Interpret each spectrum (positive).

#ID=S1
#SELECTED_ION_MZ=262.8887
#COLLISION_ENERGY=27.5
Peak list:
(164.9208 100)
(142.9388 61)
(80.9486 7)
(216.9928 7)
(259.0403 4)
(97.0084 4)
Reads as inorganic or metal-containing ion. tR 33.4 min.

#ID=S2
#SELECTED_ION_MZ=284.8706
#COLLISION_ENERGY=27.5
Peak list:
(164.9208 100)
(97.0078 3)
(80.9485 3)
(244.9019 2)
Reads as inorganic or metal-containing ion. tR 33.4 min.

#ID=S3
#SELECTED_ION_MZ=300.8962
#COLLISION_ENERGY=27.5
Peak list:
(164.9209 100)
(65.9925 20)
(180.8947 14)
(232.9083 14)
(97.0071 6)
Reads as inorganic or metal-containing ion. tR 33.4 min.

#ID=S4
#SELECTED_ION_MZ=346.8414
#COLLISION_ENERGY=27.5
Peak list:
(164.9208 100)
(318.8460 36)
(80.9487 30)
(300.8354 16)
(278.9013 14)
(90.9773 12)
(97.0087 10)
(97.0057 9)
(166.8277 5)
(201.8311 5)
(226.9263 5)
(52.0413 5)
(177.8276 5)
Reads as inorganic or metal-containing ion. tR 33.4 min.

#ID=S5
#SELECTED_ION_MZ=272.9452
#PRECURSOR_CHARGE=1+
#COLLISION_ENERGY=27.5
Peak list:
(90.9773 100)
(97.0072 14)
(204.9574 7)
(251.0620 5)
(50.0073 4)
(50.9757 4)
Reads as inorganic or metal-containing ion. A better scan would help confirm this. The spectrum may be mixed. tR 33.4 min.

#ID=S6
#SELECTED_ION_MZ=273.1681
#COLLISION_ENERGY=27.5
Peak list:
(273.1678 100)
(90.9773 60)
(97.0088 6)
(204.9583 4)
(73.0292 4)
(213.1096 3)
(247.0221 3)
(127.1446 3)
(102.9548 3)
Reads as inorganic or metal-containing ion. The spectrum may be mixed. tR 33.4 min.

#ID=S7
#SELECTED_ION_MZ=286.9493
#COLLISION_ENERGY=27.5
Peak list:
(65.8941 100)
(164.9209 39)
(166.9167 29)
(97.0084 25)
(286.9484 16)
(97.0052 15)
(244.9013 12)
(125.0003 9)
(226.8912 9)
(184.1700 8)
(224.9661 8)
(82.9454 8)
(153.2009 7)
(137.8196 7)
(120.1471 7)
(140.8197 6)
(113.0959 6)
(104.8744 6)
Reads as inorganic or metal-containing ion. The spectrum may be mixed. tR 33.4 min.

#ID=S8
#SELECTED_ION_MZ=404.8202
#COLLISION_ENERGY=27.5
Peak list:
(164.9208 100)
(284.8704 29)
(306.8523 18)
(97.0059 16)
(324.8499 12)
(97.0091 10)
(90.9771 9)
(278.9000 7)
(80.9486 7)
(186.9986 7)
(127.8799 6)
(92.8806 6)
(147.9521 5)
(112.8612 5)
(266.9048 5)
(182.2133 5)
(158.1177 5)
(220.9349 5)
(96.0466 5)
Reads as inorganic or metal-containing ion. tR 33.4 min.

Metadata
Acquired on: Thermo Q Exactive Orbitrap
Method: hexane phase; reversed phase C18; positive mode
Run type: blank
Title: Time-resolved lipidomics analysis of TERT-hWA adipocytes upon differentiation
